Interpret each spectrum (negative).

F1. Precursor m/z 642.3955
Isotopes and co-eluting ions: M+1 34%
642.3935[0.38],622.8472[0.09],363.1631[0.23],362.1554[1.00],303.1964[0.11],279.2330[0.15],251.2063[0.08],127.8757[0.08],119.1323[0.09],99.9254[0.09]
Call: Candidate ion formulas, none certain: C44H52NO3-, score 0.68. The first would be C44H53NO3 as [M-H]-. Under C44H52NO3-: peaks explained: 362.1554 C26H20NO-, 303.1964 C19H27O3-, 279.2330 C18H31O2-. Retention time: 5.9 min. Collision energy 30.

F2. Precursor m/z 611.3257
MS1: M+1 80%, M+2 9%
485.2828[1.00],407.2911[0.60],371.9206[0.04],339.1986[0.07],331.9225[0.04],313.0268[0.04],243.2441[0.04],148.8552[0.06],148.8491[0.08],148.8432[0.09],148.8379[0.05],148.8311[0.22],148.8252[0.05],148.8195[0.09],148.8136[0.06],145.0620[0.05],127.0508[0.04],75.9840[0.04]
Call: No confident match or formula. Retention time: 2.7 min. Collision energy 30.

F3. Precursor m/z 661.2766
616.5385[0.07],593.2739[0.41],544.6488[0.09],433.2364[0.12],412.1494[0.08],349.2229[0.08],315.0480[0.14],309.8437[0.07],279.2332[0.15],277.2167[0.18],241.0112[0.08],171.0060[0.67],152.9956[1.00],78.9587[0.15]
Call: Candidate ion formulas, none certain: C34H46O11P-, score 0.37. The spectrum may be mixed. Retention time: 1.5 min. Collision energy 30.

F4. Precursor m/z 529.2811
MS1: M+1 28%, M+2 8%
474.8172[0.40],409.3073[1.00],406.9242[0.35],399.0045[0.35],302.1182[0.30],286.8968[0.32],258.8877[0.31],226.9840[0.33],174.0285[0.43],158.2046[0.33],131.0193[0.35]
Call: Ion formula probably C30H41O8-. Much of the strong signal is not assigned to this ion. Retention time: 3.7 min. Collision energy 30.

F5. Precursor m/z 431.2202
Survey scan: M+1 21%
311.1675[0.10],158.9780[0.05],152.9957[1.00] [C3H6O5P-],148.8821[0.04],148.8741[0.04],148.8572[0.03],148.8486[0.09],148.8398[0.12],148.8296[0.16],148.8214[0.06],148.8120[0.07],96.9692[0.04],78.9586[0.09] [O3P-]
Call: Likely the lipid LPA 18:3 (C21H37O7P, [M-H]-). (p = 0.77). Retention time: 1.6 min. Collision energy 30.

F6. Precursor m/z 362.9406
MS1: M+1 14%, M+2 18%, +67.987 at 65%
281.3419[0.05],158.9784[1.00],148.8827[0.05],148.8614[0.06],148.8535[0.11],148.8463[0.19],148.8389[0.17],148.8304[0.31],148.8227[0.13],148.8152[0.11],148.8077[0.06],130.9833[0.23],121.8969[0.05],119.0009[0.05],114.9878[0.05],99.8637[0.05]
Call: Likely inorganic or metal-containing ion. (p = 0.80). Retention time: 5.6 min. Collision energy 30.

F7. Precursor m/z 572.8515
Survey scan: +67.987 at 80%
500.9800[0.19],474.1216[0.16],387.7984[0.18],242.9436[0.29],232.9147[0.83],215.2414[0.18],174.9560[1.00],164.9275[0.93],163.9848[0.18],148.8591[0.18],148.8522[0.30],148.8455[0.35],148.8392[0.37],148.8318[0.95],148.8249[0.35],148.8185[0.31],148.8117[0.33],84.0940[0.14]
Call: Likely inorganic or metal-containing ion. (p = 0.80). Retention time: 4.7 min. Collision energy 30.

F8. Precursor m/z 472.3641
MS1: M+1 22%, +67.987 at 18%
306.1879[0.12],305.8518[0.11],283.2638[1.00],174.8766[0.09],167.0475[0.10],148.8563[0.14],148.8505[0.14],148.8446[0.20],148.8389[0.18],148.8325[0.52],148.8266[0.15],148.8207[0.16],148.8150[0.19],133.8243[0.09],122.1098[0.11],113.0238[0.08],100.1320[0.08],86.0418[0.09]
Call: Ion formula probably C26H50NO6-. Much of the strong signal is not assigned to this ion. Retention time: 5.2 min. Collision energy 30.

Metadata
Species: Helicoverpa armigera
Acquired on: Thermo Fusion Tribrid Orbitrap
Sample metadata: medium: artificial diet; treatment: artificial diet (control); material: whole larvae; time: early response (0.5-6 h); method: negative mode; sample source: Early
Dataset: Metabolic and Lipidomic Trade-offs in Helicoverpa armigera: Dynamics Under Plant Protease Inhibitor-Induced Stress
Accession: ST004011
